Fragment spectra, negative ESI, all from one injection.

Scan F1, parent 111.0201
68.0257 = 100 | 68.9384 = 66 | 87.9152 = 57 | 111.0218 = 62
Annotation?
Tentative composition C4H3N2O2-. Elutes at 571 s. Energy setting: 30.

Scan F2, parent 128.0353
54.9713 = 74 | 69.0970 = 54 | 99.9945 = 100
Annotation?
Composition C5H6NO3-; not identified further. Much of the strong signal is not assigned to this ion. Elutes at 571 s. Energy setting: 20.

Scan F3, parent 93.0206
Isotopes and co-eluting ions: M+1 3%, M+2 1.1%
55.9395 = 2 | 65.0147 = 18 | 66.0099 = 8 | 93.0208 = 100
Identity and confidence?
Ion C3HN4-, likely [M-H]- of C3H2N4; structure open. Elutes at 572 s. Energy setting: 40.

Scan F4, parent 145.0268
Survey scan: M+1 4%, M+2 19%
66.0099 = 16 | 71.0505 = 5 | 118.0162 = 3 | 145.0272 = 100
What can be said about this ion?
Ion C5HN6-, likely [M-H]- of C5H2N6; structure open. Elutes at 572 s. Energy setting: 40.

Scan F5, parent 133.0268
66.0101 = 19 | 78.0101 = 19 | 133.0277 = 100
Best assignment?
Tentative composition C4HN6-. Elutes at 573 s. Energy setting: 40.
Peak assignments: m/z 78.0101 C3N3-; m/z 133.0277 precursor

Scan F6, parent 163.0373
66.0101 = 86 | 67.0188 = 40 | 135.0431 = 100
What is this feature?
Ion C5H3N6O-, likely [M-H]- of C5H4N6O; structure open. The spectrum may be mixed. Elutes at 577 s. Energy setting: 40.
Candidates for C5H4N6O [M-H]-, with the chance of each: C1Nc2nc3nonc3nc2N1 (0.07); 3-(1,2,4-triazol-4-yl)-1H-1,2,4-triazole-5-carbaldehyde, O=Cc1nc(-n2cnnc2)n[nH]1 (0.03); other (0.90)

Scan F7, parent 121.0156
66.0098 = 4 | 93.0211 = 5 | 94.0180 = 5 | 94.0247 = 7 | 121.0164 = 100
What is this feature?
Tentative composition C4HN4O-. Elutes at 578 s. Energy setting: 40.

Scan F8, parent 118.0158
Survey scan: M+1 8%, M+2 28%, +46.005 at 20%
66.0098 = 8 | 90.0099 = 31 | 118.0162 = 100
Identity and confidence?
Ion C4N5-, likely [M-H]- of C4HN5; structure open. Elutes at 578 s. Energy setting: 40.

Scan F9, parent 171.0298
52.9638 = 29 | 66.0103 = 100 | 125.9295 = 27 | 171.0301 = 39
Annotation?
Tentative composition C7H7O5-. Elutes at 579 s. Energy setting: 40.
Peak assignments: m/z 66.0103 C4H2O-•; m/z 171.0301 precursor

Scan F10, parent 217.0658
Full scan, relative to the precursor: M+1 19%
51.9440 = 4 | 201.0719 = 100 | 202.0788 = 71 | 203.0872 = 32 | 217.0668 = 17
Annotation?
Tentative composition C16H9O-. Elutes at 580 s. Energy setting: 40.

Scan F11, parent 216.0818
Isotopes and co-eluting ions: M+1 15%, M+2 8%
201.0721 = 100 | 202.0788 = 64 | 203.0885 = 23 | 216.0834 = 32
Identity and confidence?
Tentative composition C16H10N-. This scan alone may not settle the call. Elutes at 580 s. Energy setting: 40.

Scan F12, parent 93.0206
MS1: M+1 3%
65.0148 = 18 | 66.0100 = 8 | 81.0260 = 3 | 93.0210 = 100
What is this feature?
Ion C3HN4-, likely [M-H]- of C3H2N4; structure open. Elutes at 582 s. Energy setting: 40.

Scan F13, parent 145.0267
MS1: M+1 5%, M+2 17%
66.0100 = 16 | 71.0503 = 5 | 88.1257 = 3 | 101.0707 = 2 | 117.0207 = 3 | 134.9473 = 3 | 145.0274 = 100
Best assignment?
Composition C5HN6-; not identified further. This scan alone may not settle the call. Elutes at 582 s. Energy setting: 40.

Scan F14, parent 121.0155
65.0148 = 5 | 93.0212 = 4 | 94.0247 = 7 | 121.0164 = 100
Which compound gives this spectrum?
Tentative composition C4HN4O-. Elutes at 583 s. Energy setting: 40.
Candidates for C4H2N4O [M-H]-, with the chance of each: O=C1N=Nc2nc[nH]c21 (in silico) (0.06); OC1=NN=C2C=NN=C12 (in silico) (0.04); other (0.90)
Peak assignments: m/z 65.0148 C3HN2-; m/z 121.0164 precursor

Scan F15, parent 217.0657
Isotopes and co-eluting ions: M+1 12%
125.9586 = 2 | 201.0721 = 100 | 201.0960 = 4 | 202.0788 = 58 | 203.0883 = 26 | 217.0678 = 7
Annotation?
Tentative composition C16H9O-. Elutes at 585 s. Energy setting: 40.

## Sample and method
Acquired on: Thermo Orbitrap Exploris 120
Run type: pooled QC
Sample: chromatography: HILIC; Premier ZHILIC column (2.1 × 100 mm, 1.7 μm); material: Colon
Study: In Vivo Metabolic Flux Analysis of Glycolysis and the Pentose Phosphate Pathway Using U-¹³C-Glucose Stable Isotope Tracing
